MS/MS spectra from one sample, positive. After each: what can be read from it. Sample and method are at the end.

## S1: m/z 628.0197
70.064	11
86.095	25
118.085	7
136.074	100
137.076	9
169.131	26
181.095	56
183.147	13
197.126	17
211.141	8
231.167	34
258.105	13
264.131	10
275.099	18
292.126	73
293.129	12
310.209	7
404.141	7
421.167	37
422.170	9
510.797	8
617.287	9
By mass alone: 118.085 C5H12NO2+, 86.095 C5H12N+, 70.064 C4H8N+. Commonly read as 86.095 (leucine or isoleucine immonium), though other structures fit. Formula: undetermined. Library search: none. RT = 4.4 min

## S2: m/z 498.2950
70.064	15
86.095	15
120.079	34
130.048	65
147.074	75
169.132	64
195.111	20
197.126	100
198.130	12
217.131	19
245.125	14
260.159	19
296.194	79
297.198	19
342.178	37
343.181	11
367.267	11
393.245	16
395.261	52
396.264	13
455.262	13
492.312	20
By mass alone: 86.095 C5H12N+, 70.064 C4H8N+. Commonly read as 86.095 (leucine or isoleucine immonium), though other structures fit. Formula: undetermined. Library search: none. RT = 4.2 min

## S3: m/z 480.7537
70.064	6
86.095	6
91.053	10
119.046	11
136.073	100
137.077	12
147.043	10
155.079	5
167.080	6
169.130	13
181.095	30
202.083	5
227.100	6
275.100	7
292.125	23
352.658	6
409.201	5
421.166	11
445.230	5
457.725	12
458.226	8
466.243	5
By mass alone: 167.080 C8H11N2O2+, 91.053 C7H7+, 86.095 C5H12N+, 70.064 C4H8N+. Formula: undetermined. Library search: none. RT = 4.4 min

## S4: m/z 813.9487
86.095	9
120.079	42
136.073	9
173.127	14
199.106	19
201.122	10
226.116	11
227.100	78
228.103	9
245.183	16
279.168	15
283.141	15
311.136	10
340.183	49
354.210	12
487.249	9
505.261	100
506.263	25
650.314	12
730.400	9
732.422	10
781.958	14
By mass alone: 86.095 C5H12N+. Formula: undetermined. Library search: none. RT = 4.2 min

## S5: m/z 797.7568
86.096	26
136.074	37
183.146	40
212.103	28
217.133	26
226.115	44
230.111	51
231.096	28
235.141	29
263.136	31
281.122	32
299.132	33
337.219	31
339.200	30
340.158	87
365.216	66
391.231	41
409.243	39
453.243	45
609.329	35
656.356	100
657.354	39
By mass alone: 86.096 C5H12N+. Commonly read as 86.096 (leucine or isoleucine immonium), though other structures fit. Formula: undetermined. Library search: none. RT = 4.2 min

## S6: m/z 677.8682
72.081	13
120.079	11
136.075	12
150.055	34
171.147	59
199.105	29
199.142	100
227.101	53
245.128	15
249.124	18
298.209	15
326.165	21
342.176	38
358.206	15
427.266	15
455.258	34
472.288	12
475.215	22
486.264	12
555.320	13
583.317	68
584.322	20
By mass alone: 136.075 C8H10NO+, 72.081 C4H10N+. Formula: undetermined. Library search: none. RT = 4.4 min

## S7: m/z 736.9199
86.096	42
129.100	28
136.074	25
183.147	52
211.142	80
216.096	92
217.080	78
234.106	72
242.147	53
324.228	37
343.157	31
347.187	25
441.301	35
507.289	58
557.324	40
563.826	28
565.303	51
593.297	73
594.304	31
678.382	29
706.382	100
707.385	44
By mass alone: 86.096 C5H12N+. Commonly read as 86.096 (leucine or isoleucine immonium), though other structures fit. Formula: undetermined. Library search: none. RT = 4.2 min

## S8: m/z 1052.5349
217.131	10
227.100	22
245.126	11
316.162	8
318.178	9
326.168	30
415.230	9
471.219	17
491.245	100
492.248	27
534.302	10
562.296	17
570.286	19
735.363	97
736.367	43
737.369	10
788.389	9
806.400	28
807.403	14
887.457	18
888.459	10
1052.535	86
Tentatively CC(NC(=O)C(NC(=O)C(N)Cc1ccccc1)C(C)C)C(=O)N1CCCC1C(=O)NC(Cc1ccccc1)C(=O)N1CCCC1C(=O)NC(CCC(=O)O)C(=O)NC(C(=O)NC(Cc1ccccc1)C(=O)O)C(C)C or a related isomer (C55H73N9O12, [M+H]+). Likely class: Carboxylic acids and derivatives. (p = 0.67). RT = 4.4 min.
Possible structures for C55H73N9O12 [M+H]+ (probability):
  CC(NC(=O)C(NC(=O)C(N)Cc1ccccc1)C(C)C)C(=O)N1CCCC1C(=O)NC(Cc1ccccc1)C(=O)N1CCCC1C(=O)NC(CCC(=O)O)C(=O)NC(C(=O)NC(Cc1ccccc1)C(=O)O)C(C)C 0.67
  other 0.33
Peak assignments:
  1052.535: C55H74N9O12+ precursor
  318.178: C17H24N3O3+
  316.162: C17H22N3O3+
  245.126: C14H17N2O2+
  227.100: C10H15N2O4+
  217.131: C13H17N2O+

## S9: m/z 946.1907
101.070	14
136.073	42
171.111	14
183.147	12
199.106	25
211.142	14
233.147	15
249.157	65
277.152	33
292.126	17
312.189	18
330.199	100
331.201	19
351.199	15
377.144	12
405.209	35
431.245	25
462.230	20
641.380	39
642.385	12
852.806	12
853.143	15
By mass alone: 101.070 C4H9N2O+. Formula: undetermined. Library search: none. RT = 4.2 min

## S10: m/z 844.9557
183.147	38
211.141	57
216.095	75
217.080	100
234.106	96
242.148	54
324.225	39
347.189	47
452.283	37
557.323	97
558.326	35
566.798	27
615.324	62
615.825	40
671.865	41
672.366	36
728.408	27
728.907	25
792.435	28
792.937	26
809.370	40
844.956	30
Formula: undetermined. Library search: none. RT = 4.3 min

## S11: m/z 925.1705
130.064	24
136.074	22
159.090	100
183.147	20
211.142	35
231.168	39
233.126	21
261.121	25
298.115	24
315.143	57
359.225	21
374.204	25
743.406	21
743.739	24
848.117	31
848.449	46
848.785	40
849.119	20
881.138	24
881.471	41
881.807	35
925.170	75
By mass alone: 159.090 C10H11N2+, 130.064 C9H8N+. Commonly read as 159.090 (tryptophan immonium), 130.064 (indole methylene), though other structures fit. Formula: undetermined. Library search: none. RT = 4.3 min

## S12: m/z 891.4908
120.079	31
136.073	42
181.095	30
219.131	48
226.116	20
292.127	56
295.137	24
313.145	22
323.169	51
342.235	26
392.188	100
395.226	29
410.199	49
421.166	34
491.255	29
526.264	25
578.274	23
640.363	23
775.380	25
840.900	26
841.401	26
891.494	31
Formula: undetermined. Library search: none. RT = 4.3 min

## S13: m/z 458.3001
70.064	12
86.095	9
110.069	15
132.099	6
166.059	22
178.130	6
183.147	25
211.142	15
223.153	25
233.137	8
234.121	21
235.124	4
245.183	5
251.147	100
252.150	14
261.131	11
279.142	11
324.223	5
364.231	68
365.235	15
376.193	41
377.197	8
By mass alone: 110.069 C5H8N3+, 86.095 C5H12N+, 70.064 C4H8N+. Commonly read as 110.069 (histidine immonium), though other structures fit. Formula: undetermined. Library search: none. RT = 4.4 min

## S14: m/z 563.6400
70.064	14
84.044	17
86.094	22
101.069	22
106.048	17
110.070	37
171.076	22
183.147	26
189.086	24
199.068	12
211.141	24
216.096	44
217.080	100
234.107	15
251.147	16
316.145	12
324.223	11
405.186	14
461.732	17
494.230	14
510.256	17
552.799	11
By mass alone: 110.070 C5H8N3+, 106.048 C3H8NO3+, 84.044 C4H6NO+, 70.064 C4H8N+. Commonly read as 110.070 (histidine immonium), 84.044 (glutamate or glutamine fragment), though other structures fit. Formula: undetermined. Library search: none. RT = 4.3 min

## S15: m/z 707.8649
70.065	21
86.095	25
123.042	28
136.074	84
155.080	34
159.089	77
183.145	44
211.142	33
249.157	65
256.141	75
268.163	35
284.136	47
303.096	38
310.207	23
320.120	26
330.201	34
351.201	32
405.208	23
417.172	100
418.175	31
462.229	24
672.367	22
By mass alone: 155.080 C7H11N2O2+, 86.095 C5H12N+, 70.065 C4H8N+. Commonly read as 86.095 (leucine or isoleucine immonium), 70.065 (proline immonium), though other structures fit. Formula: undetermined. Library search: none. RT = 4.2 min

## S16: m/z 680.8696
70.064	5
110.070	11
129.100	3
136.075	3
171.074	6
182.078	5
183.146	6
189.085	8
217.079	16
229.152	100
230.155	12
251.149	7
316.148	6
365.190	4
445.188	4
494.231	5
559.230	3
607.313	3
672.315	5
By mass alone: 171.074 C7H11N2O3+, 110.070 C5H8N3+. Formula: undetermined. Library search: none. RT = 4.2 min

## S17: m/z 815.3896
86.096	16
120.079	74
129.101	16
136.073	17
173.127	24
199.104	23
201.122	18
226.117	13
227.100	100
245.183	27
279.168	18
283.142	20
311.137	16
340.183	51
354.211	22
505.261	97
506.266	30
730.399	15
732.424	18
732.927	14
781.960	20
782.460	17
Tentatively CC(C)CC(NC(=O)C(CCC(=O)O)NC(=O)C1CCCN1C(=O)C(Cc1ccc(O)cc1)NC(=O)C(N)Cc1ccccc1)C(=O)NC(Cc1ccccc1)C(=O)O or a related isomer (C43H54N6O10, [M+H]+). (p = 0.51). RT = 4.2 min.
Possible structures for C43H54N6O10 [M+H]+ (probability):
  CC(C)CC(NC(=O)C(CCC(=O)O)NC(=O)C1CCCN1C(=O)C(Cc1ccc(O)cc1)NC(=O)C(N)Cc1ccccc1)C(=O)NC(Cc1ccccc1)C(=O)O 0.36
  other 0.64
Peak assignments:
  730.399: C40H54N6O7+•
  505.261: C25H37N4O7+
  340.183: C16H26N3O5+
  311.137: C18H19N2O3+
  283.142: C17H19N2O2+
  279.168: C15H23N2O3+
  245.183: C12H25N2O3+
  227.100: C10H15N2O4+
  226.117: C10H16N3O3+
  201.122: C9H17N2O3+
  199.104: C7H13N5O2+•
  173.127: C8H17N2O2+
  136.073: C6H8N4+•
  86.096: C5H12N+

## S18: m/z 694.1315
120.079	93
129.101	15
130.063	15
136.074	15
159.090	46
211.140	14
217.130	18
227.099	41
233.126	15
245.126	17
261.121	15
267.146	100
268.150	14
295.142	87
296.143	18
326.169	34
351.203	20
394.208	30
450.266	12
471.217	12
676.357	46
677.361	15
By mass alone: 159.090 C10H11N2+. Commonly read as 159.090 (tryptophan immonium), though other structures fit. Formula: undetermined. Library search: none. RT = 4.3 min

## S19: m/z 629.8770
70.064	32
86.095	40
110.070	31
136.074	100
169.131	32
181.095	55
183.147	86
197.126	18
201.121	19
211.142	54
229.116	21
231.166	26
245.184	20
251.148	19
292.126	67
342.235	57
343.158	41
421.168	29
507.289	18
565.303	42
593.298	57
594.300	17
By mass alone: 110.070 C5H8N3+, 86.095 C5H12N+, 70.064 C4H8N+. Commonly read as 110.070 (histidine immonium), 86.095 (leucine or isoleucine immonium), 70.064 (proline immonium), though other structures fit. Formula: undetermined. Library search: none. RT = 4.4 min

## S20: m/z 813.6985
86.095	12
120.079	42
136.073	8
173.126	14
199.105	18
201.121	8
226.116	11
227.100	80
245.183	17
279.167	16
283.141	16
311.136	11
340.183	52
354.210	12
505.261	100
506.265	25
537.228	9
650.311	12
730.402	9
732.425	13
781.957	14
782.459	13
By mass alone: 86.095 C5H12N+. Formula: undetermined. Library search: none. RT = 4.2 min

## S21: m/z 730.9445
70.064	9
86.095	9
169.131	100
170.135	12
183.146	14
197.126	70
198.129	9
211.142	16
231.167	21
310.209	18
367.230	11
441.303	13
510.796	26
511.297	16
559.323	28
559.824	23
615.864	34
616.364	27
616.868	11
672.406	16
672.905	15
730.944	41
By mass alone: 86.095 C5H12N+, 70.064 C4H8N+. Formula: undetermined. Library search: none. RT = 4.4 min

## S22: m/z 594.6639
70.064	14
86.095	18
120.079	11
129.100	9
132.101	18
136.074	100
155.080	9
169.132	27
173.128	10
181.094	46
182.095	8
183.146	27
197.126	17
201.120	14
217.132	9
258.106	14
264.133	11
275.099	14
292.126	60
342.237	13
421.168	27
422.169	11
By mass alone: 155.080 C7H11N2O2+, 132.101 C6H14NO2+, 86.095 C5H12N+, 70.064 C4H8N+. Commonly read as 86.095 (leucine or isoleucine immonium), though other structures fit. Formula: undetermined. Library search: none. RT = 4.3 min

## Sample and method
Organism: Mus musculus
Instrument: impact
Method: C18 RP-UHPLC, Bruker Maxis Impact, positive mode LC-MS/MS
